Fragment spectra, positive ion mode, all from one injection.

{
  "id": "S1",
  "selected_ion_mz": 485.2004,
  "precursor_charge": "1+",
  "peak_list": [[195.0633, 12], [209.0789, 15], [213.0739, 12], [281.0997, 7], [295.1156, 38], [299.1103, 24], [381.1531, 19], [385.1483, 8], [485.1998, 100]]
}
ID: Unknown. It comes off at 8.5 min.

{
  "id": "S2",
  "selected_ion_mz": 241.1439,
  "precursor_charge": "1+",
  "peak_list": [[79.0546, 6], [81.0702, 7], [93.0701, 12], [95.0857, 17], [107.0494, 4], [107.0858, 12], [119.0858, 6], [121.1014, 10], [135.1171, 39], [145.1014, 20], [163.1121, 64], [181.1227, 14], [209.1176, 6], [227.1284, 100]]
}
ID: By mass alone: 163.1121 C11H15O+, 135.1171 C10H15+, 121.1014 C9H13+, 119.0858 C9H11+, 107.0858 C8H11+, 95.0857 C7H11+, 93.0701 C7H9+, 81.0702 C6H9+, 79.0546 C6H7+. It comes off at 8.6 min.

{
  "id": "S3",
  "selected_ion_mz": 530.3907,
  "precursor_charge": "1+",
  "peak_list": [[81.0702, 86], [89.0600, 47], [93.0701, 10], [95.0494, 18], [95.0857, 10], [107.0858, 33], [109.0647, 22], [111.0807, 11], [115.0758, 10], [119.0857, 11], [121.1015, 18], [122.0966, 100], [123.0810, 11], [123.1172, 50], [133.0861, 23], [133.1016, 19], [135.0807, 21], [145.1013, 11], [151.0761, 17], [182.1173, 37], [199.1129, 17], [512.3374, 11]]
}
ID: By mass alone: 151.0761 C9H11O2+, 145.1013 C11H13+, 135.0807 C9H11O+, 133.1016 C10H13+, 133.0861 C6H13O3+, 123.1172 C9H15+, 123.0810 C8H11O+, 122.0966 C8H12N+, 121.1015 C9H13+, 119.0857 C9H11+, 115.0758 C6H11O2+, 111.0807 C7H11O+, 109.0647 C7H9O+, 107.0858 C8H11+, 95.0857 C7H11+, 95.0494 C6H7O+, 93.0701 C7H9+, 89.0600 C4H9O2+, 81.0702 C6H9+. It comes off at 8.6 min.

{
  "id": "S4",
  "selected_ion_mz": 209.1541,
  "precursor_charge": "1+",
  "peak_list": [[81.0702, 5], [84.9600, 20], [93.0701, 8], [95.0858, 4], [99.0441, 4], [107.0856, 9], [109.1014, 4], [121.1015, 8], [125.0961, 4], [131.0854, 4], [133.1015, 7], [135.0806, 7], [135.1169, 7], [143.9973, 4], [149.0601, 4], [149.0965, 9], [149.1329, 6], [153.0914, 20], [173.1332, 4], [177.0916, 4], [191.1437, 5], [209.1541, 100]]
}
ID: By mass alone: 153.0914 C9H13O2+, 149.1329 C11H17+, 149.0965 C10H13O+, 135.1169 C10H15+, 135.0806 C9H11O+, 133.1015 C10H13+, 125.0961 C8H13O+, 121.1015 C9H13+, 109.1014 C8H13+, 107.0856 C8H11+, 99.0441 C5H7O2+, 95.0858 C7H11+, 93.0701 C7H9+, 81.0702 C6H9+. It comes off at 8.7 min.

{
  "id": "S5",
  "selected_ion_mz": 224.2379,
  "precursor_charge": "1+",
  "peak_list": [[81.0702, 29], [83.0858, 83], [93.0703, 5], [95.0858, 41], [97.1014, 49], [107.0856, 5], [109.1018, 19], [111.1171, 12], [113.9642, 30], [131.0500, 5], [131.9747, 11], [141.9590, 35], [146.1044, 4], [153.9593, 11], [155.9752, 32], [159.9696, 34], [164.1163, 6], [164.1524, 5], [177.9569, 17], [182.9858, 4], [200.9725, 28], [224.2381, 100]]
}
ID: By mass alone: 111.1171 C8H15+, 109.1018 C8H13+, 97.1014 C7H13+, 95.0858 C7H11+, 83.0858 C6H11+, 81.0702 C6H9+. It comes off at 8.8 min.

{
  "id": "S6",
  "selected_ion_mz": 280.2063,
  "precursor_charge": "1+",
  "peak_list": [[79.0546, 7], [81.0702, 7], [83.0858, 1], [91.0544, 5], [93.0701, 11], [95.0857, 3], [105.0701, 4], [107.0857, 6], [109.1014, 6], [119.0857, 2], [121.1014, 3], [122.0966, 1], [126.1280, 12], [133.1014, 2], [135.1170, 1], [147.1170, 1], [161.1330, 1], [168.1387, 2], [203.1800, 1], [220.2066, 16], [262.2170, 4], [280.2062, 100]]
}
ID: By mass alone: 161.1330 C12H17+, 147.1170 C11H15+, 135.1170 C10H15+, 133.1014 C10H13+, 122.0966 C8H12N+, 121.1014 C9H13+, 119.0857 C9H11+, 109.1014 C8H13+, 107.0857 C8H11+, 105.0701 C8H9+, 95.0857 C7H11+, 93.0701 C7H9+, 91.0544 C7H7+, 81.0702 C6H9+, 79.0546 C6H7+. It comes off at 8.8 min.

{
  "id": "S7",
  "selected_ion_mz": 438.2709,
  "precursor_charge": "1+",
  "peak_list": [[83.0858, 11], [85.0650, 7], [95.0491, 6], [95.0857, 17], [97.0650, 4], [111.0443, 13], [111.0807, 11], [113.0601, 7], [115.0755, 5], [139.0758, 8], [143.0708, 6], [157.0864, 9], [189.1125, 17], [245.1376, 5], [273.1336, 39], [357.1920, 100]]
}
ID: By mass alone: 157.0864 C8H13O3+, 143.0708 C7H11O3+, 139.0758 C8H11O2+, 113.0601 C6H9O2+, 111.0807 C7H11O+, 111.0443 C6H7O2+, 95.0857 C7H11+, 95.0491 C6H7O+, 85.0650 C5H9O+, 83.0858 C6H11+. It comes off at 8.8 min.

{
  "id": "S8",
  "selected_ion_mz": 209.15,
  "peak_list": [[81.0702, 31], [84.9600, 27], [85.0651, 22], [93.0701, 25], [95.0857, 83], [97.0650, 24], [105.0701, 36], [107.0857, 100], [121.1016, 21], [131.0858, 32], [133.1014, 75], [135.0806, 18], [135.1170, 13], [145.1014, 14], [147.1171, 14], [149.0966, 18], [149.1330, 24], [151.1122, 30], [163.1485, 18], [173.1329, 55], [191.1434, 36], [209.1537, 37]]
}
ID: By mass alone: 85.0651 C5H9O+. It comes off at 8.9 min.

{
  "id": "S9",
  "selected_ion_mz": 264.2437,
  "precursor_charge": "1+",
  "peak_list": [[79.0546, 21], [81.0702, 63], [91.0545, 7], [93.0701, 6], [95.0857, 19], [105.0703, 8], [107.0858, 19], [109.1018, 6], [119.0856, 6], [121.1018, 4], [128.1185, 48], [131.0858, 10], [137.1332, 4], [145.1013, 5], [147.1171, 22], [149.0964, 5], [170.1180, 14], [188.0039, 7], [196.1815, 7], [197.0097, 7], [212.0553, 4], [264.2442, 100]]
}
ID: By mass alone: 147.1171 C11H15+, 137.1332 C10H17+, 128.1185 C6H14N3+, 121.1018 C9H13+, 119.0856 C9H11+, 109.1018 C8H13+, 107.0858 C8H11+, 105.0703 C8H9+, 95.0857 C7H11+, 93.0701 C7H9+, 91.0545 C7H7+, 81.0702 C6H9+, 79.0546 C6H7+. It comes off at 8.9 min.

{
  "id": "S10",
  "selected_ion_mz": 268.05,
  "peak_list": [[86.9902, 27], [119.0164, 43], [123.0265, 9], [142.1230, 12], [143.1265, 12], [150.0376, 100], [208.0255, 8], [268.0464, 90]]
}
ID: Not annotated. It comes off at 8.9 min.

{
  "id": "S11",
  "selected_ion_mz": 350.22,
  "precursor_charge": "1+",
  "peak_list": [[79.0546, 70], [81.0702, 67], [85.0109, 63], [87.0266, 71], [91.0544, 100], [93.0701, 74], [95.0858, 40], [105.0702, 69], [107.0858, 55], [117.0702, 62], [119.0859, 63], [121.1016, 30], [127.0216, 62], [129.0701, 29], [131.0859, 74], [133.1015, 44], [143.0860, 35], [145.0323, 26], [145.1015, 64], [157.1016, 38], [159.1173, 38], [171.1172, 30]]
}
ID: By mass alone: 171.1172 C13H15+, 159.1173 C12H15+, 157.1016 C12H13+, 145.1015 C11H13+, 143.0860 C11H11+, 133.1015 C10H13+, 131.0859 C10H11+, 129.0701 C10H9+, 121.1016 C9H13+, 119.0859 C9H11+, 117.0702 C9H9+, 107.0858 C8H11+, 105.0702 C8H9+, 95.0858 C7H11+, 93.0701 C7H9+, 91.0544 C7H7+, 81.0702 C6H9+, 79.0546 C6H7+. It comes off at 9.0 min.

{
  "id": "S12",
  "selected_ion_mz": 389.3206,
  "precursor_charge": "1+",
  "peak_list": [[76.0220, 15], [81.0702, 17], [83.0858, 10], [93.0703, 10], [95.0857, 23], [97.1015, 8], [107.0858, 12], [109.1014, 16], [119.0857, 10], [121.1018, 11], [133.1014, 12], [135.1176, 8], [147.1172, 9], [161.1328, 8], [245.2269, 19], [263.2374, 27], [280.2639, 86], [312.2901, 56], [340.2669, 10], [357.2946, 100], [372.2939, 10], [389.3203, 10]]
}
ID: By mass alone: 161.1328 C12H17+, 147.1172 C11H15+, 135.1176 C10H15+, 133.1014 C10H13+, 121.1018 C9H13+, 119.0857 C9H11+, 109.1014 C8H13+, 107.0858 C8H11+, 97.1015 C7H13+, 95.0857 C7H11+, 93.0703 C7H9+, 83.0858 C6H11+, 81.0702 C6H9+. It comes off at 9.0 min.

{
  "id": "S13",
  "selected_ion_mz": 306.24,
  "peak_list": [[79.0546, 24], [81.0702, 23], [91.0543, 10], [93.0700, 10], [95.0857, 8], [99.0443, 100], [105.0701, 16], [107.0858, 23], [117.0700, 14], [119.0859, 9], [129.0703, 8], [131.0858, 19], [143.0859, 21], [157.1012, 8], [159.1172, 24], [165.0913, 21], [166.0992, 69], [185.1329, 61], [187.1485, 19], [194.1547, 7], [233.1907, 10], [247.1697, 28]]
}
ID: By mass alone: 105.0701 C8H9+, 99.0443 C5H7O2+, 95.0857 C7H11+, 93.0700 C7H9+, 91.0543 C7H7+, 81.0702 C6H9+, 79.0546 C6H7+. It comes off at 9.0 min.

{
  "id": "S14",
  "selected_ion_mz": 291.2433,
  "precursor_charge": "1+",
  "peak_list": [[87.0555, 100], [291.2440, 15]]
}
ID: By mass alone: 87.0555 C3H7N2O+. It comes off at 9.1 min.

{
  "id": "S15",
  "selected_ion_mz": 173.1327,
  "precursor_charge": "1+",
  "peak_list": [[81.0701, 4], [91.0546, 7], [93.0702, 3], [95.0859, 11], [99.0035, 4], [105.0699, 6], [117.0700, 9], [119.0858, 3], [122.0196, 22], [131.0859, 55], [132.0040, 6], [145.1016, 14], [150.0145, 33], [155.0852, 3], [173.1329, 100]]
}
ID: By mass alone: 145.1016 C11H13+, 131.0859 C10H11+, 119.0858 C9H11+, 117.0700 C9H9+, 105.0699 C8H9+, 95.0859 C7H11+, 93.0702 C7H9+, 91.0546 C7H7+, 81.0701 C6H9+. It comes off at 9.1 min.

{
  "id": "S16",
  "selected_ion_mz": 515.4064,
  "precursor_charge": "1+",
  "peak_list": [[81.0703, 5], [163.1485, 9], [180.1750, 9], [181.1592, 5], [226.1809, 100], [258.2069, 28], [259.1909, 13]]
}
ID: By mass alone: 163.1485 C12H19+. It comes off at 9.1 min.

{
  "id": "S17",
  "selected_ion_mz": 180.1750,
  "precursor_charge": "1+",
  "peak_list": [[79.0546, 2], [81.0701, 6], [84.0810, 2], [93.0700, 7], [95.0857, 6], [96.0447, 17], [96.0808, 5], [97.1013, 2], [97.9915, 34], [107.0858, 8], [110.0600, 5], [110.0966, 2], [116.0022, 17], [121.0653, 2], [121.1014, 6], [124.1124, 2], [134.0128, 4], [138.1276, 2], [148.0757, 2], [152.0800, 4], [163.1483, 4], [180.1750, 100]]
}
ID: By mass alone: 163.1483 C12H19+, 138.1276 C9H16N+, 124.1124 C8H14N+, 121.1014 C9H13+, 110.0966 C7H12N+, 107.0858 C8H11+, 97.1013 C7H13+, 96.0808 C6H10N+, 95.0857 C7H11+, 93.0700 C7H9+, 84.0810 C5H10N+, 81.0701 C6H9+. It comes off at 9.1 min.

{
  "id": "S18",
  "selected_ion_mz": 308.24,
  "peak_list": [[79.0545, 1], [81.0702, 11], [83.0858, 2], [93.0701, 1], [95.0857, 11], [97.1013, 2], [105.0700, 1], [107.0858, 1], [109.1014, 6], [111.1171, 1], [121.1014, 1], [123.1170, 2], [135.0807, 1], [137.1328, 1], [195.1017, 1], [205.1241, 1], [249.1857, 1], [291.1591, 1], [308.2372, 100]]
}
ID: By mass alone: 137.1328 C10H17+, 123.1170 C9H15+, 121.1014 C9H13+, 111.1171 C8H15+, 109.1014 C8H13+, 107.0858 C8H11+, 97.1013 C7H13+, 95.0857 C7H11+, 93.0701 C7H9+, 83.0858 C6H11+, 81.0702 C6H9+, 79.0545 C6H7+. It comes off at 9.1 min.

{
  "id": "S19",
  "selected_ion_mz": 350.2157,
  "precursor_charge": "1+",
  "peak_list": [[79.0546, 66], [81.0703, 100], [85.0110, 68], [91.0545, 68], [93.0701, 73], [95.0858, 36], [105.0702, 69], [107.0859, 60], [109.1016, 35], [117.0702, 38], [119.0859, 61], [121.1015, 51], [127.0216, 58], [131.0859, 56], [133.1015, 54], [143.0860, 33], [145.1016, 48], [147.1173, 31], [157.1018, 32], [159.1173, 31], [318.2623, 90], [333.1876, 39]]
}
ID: By mass alone: 159.1173 C12H15+, 157.1018 C12H13+, 147.1173 C11H15+, 145.1016 C11H13+, 143.0860 C11H11+, 133.1015 C10H13+, 131.0859 C10H11+, 121.1015 C9H13+, 119.0859 C9H11+, 117.0702 C9H9+, 109.1016 C8H13+, 107.0859 C8H11+, 105.0702 C8H9+, 95.0858 C7H11+, 93.0701 C7H9+, 91.0545 C7H7+, 81.0703 C6H9+, 79.0546 C6H7+. It comes off at 9.2 min.

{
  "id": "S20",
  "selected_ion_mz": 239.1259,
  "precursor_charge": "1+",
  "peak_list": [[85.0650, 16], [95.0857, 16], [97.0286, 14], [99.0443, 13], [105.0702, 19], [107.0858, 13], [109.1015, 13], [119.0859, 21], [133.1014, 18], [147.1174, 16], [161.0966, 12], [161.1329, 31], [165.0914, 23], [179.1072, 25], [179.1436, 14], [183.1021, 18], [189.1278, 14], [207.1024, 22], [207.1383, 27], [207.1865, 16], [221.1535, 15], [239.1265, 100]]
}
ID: By mass alone: 109.1015 C8H13+, 99.0443 C5H7O2+, 95.0857 C7H11+, 85.0650 C5H9O+. It comes off at 9.2 min.

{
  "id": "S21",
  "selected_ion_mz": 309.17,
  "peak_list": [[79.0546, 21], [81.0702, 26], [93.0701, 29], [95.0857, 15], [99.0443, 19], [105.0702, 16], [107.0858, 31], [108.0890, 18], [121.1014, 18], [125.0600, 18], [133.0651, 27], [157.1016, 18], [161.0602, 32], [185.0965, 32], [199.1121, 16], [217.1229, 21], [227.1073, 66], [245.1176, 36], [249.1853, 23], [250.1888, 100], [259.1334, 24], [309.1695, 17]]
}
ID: By mass alone: 157.1016 C12H13+, 125.0600 C7H9O2+, 121.1014 C9H13+, 107.0858 C8H11+, 105.0702 C8H9+, 99.0443 C5H7O2+, 95.0857 C7H11+, 93.0701 C7H9+, 81.0702 C6H9+, 79.0546 C6H7+. It comes off at 9.3 min.

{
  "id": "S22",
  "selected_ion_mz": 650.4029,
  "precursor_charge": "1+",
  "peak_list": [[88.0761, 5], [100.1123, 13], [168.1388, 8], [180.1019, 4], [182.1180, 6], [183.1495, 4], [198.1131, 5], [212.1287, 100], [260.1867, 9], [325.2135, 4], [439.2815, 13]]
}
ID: By mass alone: 168.1388 C10H18NO+, 100.1123 C6H14N+. It comes off at 9.3 min.

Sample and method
Source given for the study: environmental samples
Acquired on: Q Exactive
Study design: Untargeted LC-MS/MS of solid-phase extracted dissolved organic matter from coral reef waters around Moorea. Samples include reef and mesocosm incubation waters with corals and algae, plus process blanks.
Setting: coral reef, Moorea
Extract: solid-phase extraction (PPL)
Material: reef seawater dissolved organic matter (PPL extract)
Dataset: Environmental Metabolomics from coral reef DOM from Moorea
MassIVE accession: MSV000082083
